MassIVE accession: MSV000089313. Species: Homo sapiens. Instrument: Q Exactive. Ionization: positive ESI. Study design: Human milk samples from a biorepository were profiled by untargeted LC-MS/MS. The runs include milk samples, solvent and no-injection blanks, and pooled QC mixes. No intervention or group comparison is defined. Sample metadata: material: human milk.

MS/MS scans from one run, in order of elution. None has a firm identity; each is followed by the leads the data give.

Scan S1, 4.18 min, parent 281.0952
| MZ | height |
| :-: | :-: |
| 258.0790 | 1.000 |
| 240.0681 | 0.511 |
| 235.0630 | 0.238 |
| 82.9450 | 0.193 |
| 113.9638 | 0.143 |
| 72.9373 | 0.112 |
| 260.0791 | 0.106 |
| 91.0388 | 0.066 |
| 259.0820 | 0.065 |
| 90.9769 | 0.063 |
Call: Reads as iron adduct ion (FeC12H21N2O2+). (p = 0.65)

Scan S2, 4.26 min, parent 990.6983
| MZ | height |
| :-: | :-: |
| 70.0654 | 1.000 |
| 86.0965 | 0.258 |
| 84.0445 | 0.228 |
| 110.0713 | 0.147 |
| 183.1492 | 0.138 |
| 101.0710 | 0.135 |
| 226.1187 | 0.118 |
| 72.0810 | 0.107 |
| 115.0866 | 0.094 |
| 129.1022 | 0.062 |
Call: Small ions: 129.1022 C6H13N2O+, 115.0866 C5H11N2O+, 110.0713 C5H8N3+, 101.0710 C4H9N2O+, 86.0965 C5H12N+, 84.0445 C4H6NO+, 72.0810 C4H10N+, 70.0654 C4H8N+.

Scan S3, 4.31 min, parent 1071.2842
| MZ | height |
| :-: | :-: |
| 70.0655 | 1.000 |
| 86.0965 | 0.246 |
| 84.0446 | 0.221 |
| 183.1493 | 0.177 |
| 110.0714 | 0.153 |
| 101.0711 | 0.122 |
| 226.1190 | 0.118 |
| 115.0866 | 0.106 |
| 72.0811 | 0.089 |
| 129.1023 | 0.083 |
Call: Small ions: 129.1023 C6H13N2O+, 115.0866 C5H11N2O+, 110.0714 C5H8N3+, 101.0711 C4H9N2O+, 86.0965 C5H12N+, 84.0446 C4H6NO+, 72.0811 C4H10N+, 70.0655 C4H8N+.

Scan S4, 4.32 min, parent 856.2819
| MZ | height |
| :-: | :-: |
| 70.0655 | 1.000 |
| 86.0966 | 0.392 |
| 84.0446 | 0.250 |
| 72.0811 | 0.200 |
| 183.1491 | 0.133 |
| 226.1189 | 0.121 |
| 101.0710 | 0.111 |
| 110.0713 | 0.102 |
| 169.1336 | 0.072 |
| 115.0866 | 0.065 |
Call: Small ions: 169.1336 C9H17N2O+, 115.0866 C5H11N2O+, 110.0713 C5H8N3+, 101.0710 C4H9N2O+, 86.0966 C5H12N+, 84.0446 C4H6NO+, 72.0811 C4H10N+, 70.0655 C4H8N+.

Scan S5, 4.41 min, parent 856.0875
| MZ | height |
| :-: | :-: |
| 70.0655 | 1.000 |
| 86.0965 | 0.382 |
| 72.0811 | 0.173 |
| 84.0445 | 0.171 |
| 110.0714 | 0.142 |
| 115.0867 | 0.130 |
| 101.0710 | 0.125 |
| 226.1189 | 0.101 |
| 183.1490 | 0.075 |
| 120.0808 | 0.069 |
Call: Small ions: 120.0808 C8H10N+, 115.0867 C5H11N2O+, 110.0714 C5H8N3+, 101.0710 C4H9N2O+, 86.0965 C5H12N+, 84.0445 C4H6NO+, 72.0811 C4H10N+, 70.0655 C4H8N+.

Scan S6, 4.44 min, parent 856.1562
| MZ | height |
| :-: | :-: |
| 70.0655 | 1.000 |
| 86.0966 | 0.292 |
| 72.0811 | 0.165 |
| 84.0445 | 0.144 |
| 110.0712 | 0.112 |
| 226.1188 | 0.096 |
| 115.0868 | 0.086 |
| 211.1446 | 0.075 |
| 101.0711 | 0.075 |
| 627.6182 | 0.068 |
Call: Small ions: 115.0868 C5H11N2O+, 110.0712 C5H8N3+, 101.0711 C4H9N2O+, 86.0966 C5H12N+, 84.0445 C4H6NO+, 72.0811 C4H10N+, 70.0655 C4H8N+.

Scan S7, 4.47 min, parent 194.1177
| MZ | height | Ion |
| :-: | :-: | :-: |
| 194.1176 | 1.000 | C11H16NO2+ (precursor) |
| 135.0441 | 0.421 | C8H7O2+ |
| 58.0656 | 0.174 | C3H8N+ |
| 89.0598 | 0.122 |  |
| 166.0863 | 0.086 | C9H12NO2+ |
| 136.0475 | 0.053 |  |
| 135.1166 | 0.049 | C10H15+ |
| 59.0497 | 0.048 | C3H7O+ |
| 149.9614 | 0.040 |  |
| 73.0287 | 0.037 | C3H5O2+ |
Call: Tentative composition C11H16NO2+. (p = 0.66).
Structure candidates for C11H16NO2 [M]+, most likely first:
- (3-carboxyphenyl)methyl-trimethylazanium, C[N+](C)(C)Cc1cccc(C(=O)O)c1: 42%
- (4-carboxyphenyl)methyl-trimethylazanium, C[N+](C)(C)Cc1ccc(C(=O)O)cc1: 5%
- something else: 53%

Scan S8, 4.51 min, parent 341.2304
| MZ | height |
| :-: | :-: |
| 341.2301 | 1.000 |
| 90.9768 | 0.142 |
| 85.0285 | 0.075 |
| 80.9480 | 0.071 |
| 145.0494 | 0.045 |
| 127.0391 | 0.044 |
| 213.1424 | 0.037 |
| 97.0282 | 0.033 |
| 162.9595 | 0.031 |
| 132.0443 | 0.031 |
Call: Small ions: 145.0494 C6H9O4+, 127.0391 C6H7O3+, 97.0282 C5H5O2+, 85.0285 C4H5O2+.

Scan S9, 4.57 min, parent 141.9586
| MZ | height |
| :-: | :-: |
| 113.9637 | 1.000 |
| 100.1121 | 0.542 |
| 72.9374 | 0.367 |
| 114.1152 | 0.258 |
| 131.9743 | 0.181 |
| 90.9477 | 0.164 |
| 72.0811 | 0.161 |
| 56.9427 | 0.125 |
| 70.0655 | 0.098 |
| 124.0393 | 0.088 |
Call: Reads as inorganic or metal-containing ion. (p = 0.80)

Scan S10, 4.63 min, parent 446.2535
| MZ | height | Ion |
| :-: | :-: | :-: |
| 119.0856 | 1.000 | C9H11+ |
| 135.0805 | 0.301 | C9H11O+ |
| 120.0888 | 0.101 |  |
| 69.0338 | 0.046 | C4H5O+ |
| 107.0855 | 0.039 |  |
| 281.1383 | 0.034 |  |
| 129.0546 | 0.031 |  |
| 136.0839 | 0.029 |  |
| 133.0649 | 0.027 |  |
| 415.2114 | 0.027 |  |
Call: C25H36NO6+; most likely C25H32O6 as [M+NH4]+. No structure assigned. (p = 0.89).
Structure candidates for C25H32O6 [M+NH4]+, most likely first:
- Cc1ccc(C2OC(C(O)CO)C3OC(c4ccc(C)c(C)c4)OC(C)C3O2)cc1C: 13%
- Cc1ccc(C2OC3COC(c4ccc(C(C)C)cc4)OC3C(C(O)CO)O2)cc1C: 9%
- Cc1ccc(C2OCC3OC(c4ccc(C(C)C)cc4)OC(C(O)CO)C3O2)cc1C: 5%
- something else: 73%

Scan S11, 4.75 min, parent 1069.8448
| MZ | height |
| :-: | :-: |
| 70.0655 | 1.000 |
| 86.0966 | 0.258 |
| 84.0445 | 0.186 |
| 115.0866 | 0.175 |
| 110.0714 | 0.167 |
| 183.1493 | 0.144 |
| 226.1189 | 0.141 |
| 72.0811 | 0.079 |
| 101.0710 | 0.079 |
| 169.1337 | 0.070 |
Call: Small ions: 169.1337 C9H17N2O+, 115.0866 C5H11N2O+, 110.0714 C5H8N3+, 101.0710 C4H9N2O+, 86.0966 C5H12N+, 84.0445 C4H6NO+, 72.0811 C4H10N+, 70.0655 C4H8N+.

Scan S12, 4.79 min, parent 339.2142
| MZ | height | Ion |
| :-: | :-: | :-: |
| 339.2144 | 1.000 | C17H32NaO5+ (precursor) |
| 133.0647 | 0.233 | C9H9O+ |
| 171.1168 | 0.107 | C13H15+ |
| 145.1012 | 0.106 | C11H13+ |
| 81.0702 | 0.055 | C6H9+ |
| 90.9767 | 0.043 |  |
| 95.0853 | 0.042 | C7H11+ |
| 134.0682 | 0.039 |  |
| 67.0546 | 0.033 | C5H7+ |
| 80.9482 | 0.033 |  |
Call: Tentative composition C17H32NaO5+.

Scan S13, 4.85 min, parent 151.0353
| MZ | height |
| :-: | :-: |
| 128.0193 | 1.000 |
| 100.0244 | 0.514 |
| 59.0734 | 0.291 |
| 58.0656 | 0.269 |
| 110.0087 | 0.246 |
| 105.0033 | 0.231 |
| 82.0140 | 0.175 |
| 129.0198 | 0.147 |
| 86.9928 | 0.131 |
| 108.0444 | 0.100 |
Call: Reads as magnesium adduct ion (MgC5H7N2O2+). A better scan would help confirm this. (p = 0.77)

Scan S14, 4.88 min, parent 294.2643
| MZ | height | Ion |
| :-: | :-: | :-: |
| 90.9767 | 1.000 |  |
| 89.0599 | 0.516 |  |
| 158.9642 | 0.423 |  |
| 71.0859 | 0.325 | C5H11+ |
| 151.0965 | 0.293 | C6H15O4+ |
| 133.0861 | 0.145 |  |
| 85.1013 | 0.134 | C6H13+ |
| 226.9514 | 0.117 |  |
| 80.9479 | 0.109 |  |
| 57.0704 | 0.103 | C4H9+ |
Call: C15H36NO4+; most likely C15H32O4 as [M+NH4]+. No structure assigned. Likely class: Organooxygen compounds. (p = 0.89).
Structure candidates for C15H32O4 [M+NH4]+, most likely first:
- 2-[2-(2-nonoxyethoxy)ethoxy]ethanol, CCCCCCCCCOCCOCCOCCO: 44%
- 2-[2-[2-(7-methyloctoxy)ethoxy]ethoxy]ethanol, CC(C)CCCCCCOCCOCCOCCO: 3%
- 2-[2-[2-(6-methyloctoxy)ethoxy]ethoxy]ethanol, CCC(C)CCCCCOCCOCCOCCO: 3%
- 2-[2-[2-(2-methyloctoxy)ethoxy]ethoxy]ethanol, CCCCCCC(C)COCCOCCOCCO: 3%
- something else: 47%

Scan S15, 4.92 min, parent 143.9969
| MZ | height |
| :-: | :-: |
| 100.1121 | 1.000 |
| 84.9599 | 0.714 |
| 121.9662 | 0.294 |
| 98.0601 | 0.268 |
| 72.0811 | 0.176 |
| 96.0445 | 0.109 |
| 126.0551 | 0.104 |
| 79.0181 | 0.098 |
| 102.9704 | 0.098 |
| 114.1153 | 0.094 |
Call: Reads as inorganic or metal-containing ion. A better scan would help confirm this. (p = 0.78)

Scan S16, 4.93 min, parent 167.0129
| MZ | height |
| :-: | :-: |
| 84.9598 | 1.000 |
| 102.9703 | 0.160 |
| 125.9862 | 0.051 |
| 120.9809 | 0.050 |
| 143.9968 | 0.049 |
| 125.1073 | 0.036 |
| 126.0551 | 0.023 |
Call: Reads as inorganic or metal-containing ion. (p = 0.80)

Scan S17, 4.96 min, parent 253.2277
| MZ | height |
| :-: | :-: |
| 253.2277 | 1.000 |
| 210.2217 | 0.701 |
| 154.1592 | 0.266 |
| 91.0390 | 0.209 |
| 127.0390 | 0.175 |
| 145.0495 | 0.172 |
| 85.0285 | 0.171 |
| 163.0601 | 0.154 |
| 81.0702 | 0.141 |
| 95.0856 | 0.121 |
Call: Tentative formulas, best first: C15H29N2O+ (55% of fragment height). Precursor loses HNCO to 210.2217. Small ions: 154.1592 C10H20N+, 95.0856 C7H11+, 81.0702 C6H9+.

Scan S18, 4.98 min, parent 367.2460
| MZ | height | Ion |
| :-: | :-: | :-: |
| 367.2458 | 1.000 | C19H36NaO5+ (precursor) |
| 90.9767 | 0.171 |  |
| 67.0546 | 0.049 | C5H7+ |
| 93.0700 | 0.045 | C7H9+ |
| 109.1012 | 0.037 | C8H13+ |
| 173.1321 | 0.034 | C13H17+ |
| 95.0855 | 0.034 | C7H11+ |
| 133.1015 | 0.031 | C10H13+ |
| 249.1750 | 0.028 |  |
| 121.1010 | 0.027 | C9H13+ |
Call: C19H36NaO5+; most likely C19H36O5 as [M+Na]+. No structure assigned. This ion alone may not settle the call. (p = 0.82)

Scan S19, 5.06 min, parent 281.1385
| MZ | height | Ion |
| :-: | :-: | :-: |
| 133.0648 | 1.000 | C9H9O+ |
| 123.1168 | 0.122 | C9H15+ |
| 134.0681 | 0.106 |  |
| 173.0446 | 0.094 | C7H9O5+ |
| 95.0856 | 0.086 | C7H11+ |
| 83.0857 | 0.074 | C6H11+ |
| 121.1010 | 0.071 | C9H13+ |
| 95.0491 | 0.061 | C6H7O+ |
| 85.0286 | 0.060 | C4H5O2+ |
| 194.1811 | 0.060 |  |
Call: C15H21O5+; most likely C15H20O5 as [M+H]+. No structure assigned. (p = 0.81)

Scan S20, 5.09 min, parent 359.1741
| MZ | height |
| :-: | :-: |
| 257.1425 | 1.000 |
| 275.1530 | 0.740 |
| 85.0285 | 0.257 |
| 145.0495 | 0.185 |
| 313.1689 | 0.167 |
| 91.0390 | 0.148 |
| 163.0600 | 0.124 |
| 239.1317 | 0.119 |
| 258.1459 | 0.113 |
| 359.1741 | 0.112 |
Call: Precursor loses CH2O2 to 313.1689. Small ions: 145.0495 C6H9O4+, 91.0390 C3H7O3+, 85.0285 C4H5O2+.

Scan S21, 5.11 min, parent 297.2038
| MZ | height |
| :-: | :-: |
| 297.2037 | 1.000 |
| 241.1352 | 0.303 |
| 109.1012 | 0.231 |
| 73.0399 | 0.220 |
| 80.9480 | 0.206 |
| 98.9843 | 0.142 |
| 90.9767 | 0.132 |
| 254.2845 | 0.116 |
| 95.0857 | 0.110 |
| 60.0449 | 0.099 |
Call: Tentative composition C15H30NaO4+. A better scan would help confirm this.

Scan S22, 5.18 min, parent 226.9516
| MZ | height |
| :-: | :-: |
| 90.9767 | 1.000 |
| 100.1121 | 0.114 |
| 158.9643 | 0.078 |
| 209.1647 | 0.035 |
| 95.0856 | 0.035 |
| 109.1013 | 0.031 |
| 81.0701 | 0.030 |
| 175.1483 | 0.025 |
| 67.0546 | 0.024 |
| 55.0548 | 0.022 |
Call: Reads as salt cluster ion (C3H3O6Na4+). (p = 0.97)

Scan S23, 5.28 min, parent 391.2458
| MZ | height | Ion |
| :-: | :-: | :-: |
| 149.0234 | 1.000 | C8H5O3+ |
| 391.2455 | 0.521 | C21H36NaO5+ (precursor) |
| 71.0859 | 0.126 | C5H11+ |
| 57.0704 | 0.104 | C4H9+ |
| 167.0340 | 0.086 | C8H7O4+ |
| 150.0269 | 0.066 |  |
Call: Tentative composition C21H36NaO5+.

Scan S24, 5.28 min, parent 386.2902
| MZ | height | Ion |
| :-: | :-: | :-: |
| 133.0648 | 1.000 | C9H9O+ |
| 95.0855 | 0.560 | C7H11+ |
| 351.2531 | 0.518 | C21H35O4+ |
| 217.1950 | 0.501 |  |
| 81.0700 | 0.497 | C6H9+ |
| 133.1012 | 0.376 | C10H13+ |
| 134.0681 | 0.315 |  |
| 67.0546 | 0.313 | C5H7+ |
| 109.1012 | 0.312 | C8H13+ |
| 121.1012 | 0.312 | C9H13+ |
Call: Tentative composition C21H40NO5+.

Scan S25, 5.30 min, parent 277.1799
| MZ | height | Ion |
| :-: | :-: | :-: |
| 221.1174 | 1.000 | C13H17O3+ |
| 161.0963 | 0.979 | C11H13O+ |
| 57.0704 | 0.807 | C4H9+ |
| 203.1067 | 0.591 | C13H15O2+ |
| 165.0548 | 0.546 | C9H9O3+ |
| 179.1067 | 0.278 | C11H15O2+ |
| 80.9481 | 0.248 |  |
| 175.1118 | 0.230 | C12H15O+ |
| 222.1208 | 0.165 |  |
| 149.0234 | 0.114 | C8H5O3+ |
Call: C17H25O3+; most likely C17H24O3 as [M+H]+. No structure assigned. (p = 0.87)

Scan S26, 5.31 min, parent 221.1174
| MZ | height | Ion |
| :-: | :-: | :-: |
| 221.1175 | 1.000 | C13H17O3+ (precursor) |
| 165.0548 | 0.953 | C9H9O3+ |
| 161.0963 | 0.708 | C11H13O+ |
| 179.1068 | 0.681 | C11H15O2+ |
| 90.9767 | 0.318 |  |
| 58.0656 | 0.229 |  |
| 178.1229 | 0.229 |  |
| 119.0492 | 0.227 | C8H7O+ |
| 57.0704 | 0.227 | C4H9+ |
| 203.1064 | 0.193 | C13H15O2+ |
Call: C13H17O3+; most likely C13H16O3 as [M+H]+. No structure assigned. (p = 0.80)

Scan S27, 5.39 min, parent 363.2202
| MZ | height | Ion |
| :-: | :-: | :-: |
| 73.0287 | 1.000 | C3H5O2+ |
| 105.0006 | 0.882 | C3H5O2S+ |
| 57.0704 | 0.537 | C4H9+ |
| 71.0859 | 0.427 | C5H11+ |
| 85.1013 | 0.297 | C6H13+ |
| 177.0217 | 0.172 | C6H9O4S+ |
| 90.9767 | 0.133 |  |
| 55.0184 | 0.095 | C3H3O+ |
| 158.9642 | 0.039 |  |
| 74.0320 | 0.030 |  |
Call: Tentative composition C18H35O5S+. (p = 0.80).
Structure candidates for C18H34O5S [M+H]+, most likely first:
- CCCCCCCCCCCCOC(=O)CCS(=O)CCC(=O)O (in silico): 17%
- something else: 83%

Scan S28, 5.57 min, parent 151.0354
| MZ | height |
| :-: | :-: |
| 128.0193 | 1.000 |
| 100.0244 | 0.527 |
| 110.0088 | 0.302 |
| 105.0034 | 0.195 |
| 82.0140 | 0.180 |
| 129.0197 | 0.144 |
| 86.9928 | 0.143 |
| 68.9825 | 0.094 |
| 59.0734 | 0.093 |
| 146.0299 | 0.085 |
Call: Reads as magnesium adduct ion (MgC5H7N2O2+). (p = 0.79)

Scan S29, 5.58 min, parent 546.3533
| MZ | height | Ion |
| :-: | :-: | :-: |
| 104.1071 | 1.000 | C5H14NO+ |
| 487.2798 | 0.146 | C23H45NaO7P+ |
| 86.0966 | 0.114 | C5H12N+ |
| 146.9818 | 0.091 | C2H5NaO4P+ |
| 105.1105 | 0.049 |  |
| 488.2829 | 0.042 |  |
| 341.3053 | 0.041 | C21H41O3+ |
| 90.9768 | 0.037 |  |
| 546.3539 | 0.027 | C26H54NNaO7P+ (precursor) |
Call: C26H54NNaO7P+; most likely C26H54NO7P as [M+Na]+. No structure assigned. Likely class: Glycerophospholipids. (p = 0.97)

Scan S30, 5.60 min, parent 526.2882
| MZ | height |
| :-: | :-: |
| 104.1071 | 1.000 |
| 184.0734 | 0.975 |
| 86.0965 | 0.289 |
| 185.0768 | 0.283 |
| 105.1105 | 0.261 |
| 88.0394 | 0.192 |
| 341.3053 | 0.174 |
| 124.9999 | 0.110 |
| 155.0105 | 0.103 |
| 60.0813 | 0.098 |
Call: Small ions: 104.1071 C5H14NO+, 88.0394 C3H6NO2+, 86.0965 C5H12N+, 60.0813 C3H10N+.

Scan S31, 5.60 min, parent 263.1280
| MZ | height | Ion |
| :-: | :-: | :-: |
| 95.0492 | 1.000 | C6H7O+ |
| 128.9538 | 0.144 |  |
| 80.9479 | 0.107 |  |
| 133.0649 | 0.085 | C9H9O+ |
| 83.0493 | 0.055 | C5H7O+ |
| 81.0701 | 0.049 | C6H9+ |
| 96.0525 | 0.047 |  |
| 95.0857 | 0.046 | C7H11+ |
| 107.0858 | 0.037 |  |
| 83.0857 | 0.032 |  |
Call: C15H19O4+; most likely C15H18O4 as [M+H]+. No structure assigned. (p = 0.89)

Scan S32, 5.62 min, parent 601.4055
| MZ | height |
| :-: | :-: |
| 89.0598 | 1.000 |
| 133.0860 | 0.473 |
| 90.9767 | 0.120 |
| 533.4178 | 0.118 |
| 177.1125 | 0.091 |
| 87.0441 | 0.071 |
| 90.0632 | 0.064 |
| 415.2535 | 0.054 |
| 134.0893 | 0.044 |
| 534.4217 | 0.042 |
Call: Tentative formulas, best first: C31H57N2O9+ (69% of fragment height). Small ions: 133.0860 C6H13O3+, 89.0598 C4H9O2+, 87.0441 C4H7O2+.

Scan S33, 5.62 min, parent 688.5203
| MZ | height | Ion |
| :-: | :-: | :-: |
| 89.0598 | 1.000 | C4H9O2+ |
| 133.0859 | 0.670 | C6H13O3+ |
| 177.1123 | 0.137 | C8H17O4+ |
| 87.0441 | 0.132 | C4H7O2+ |
| 403.3375 | 0.044 |  |
| 397.4545 | 0.044 |  |
| 620.4080 | 0.043 |  |
| 595.9816 | 0.038 |  |
| 478.8025 | 0.037 |  |
| 369.7971 | 0.036 |  |
Call: C34H74NO12+; most likely C34H70O12 as [M+NH4]+. No structure assigned. Likely class: Organooxygen compounds. A better scan would help confirm this. (p = 0.78).
Structure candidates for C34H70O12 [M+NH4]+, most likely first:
- CCCCCCCCCCCCOCCOCCOCCOCCOCCOCCOCCOCCOCCOCCOCCO: 36%
- something else: 64%

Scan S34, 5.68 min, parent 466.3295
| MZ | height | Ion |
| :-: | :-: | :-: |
| 294.3156 | 1.000 | C20H40N+ |
| 312.3262 | 0.500 | C20H42NO+ |
| 89.0598 | 0.465 |  |
| 133.0860 | 0.265 |  |
| 283.1752 | 0.257 |  |
| 295.3189 | 0.221 |  |
| 466.3296 | 0.186 | C23H49NO6P+ (precursor) |
| 448.3183 | 0.167 | C23H47NO5P+ |
| 313.3300 | 0.111 |  |
| 155.0103 | 0.096 | C3H8O5P+ |
Call: A weak lead: LPE O-18:1, C23H48NO6P, [M+H]+. (p = 0.62)
